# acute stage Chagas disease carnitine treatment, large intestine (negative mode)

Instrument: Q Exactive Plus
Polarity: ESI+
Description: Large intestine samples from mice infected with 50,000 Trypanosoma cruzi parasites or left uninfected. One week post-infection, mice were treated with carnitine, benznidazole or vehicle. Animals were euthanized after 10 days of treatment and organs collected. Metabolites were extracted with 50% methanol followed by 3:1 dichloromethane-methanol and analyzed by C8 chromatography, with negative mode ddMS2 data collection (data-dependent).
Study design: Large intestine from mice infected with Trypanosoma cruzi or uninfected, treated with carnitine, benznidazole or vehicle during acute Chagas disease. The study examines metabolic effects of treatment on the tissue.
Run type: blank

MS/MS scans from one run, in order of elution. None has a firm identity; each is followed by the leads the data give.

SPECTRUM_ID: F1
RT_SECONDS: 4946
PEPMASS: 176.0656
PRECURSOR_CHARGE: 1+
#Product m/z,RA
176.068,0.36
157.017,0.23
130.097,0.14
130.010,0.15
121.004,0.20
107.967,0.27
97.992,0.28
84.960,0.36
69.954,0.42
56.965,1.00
No confident formula. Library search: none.

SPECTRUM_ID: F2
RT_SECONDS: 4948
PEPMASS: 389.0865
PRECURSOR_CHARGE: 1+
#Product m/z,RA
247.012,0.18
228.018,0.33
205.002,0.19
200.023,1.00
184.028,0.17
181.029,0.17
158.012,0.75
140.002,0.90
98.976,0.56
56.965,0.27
Probably not a sample metabolite as such: calcium adduct ion, CaC13H21N2O9+. Estimated probability 0.54.

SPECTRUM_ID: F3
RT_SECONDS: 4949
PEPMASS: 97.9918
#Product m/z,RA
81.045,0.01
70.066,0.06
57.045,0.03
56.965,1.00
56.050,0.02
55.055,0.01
Likely inorganic or metal-containing ion. Estimated probability 0.80.
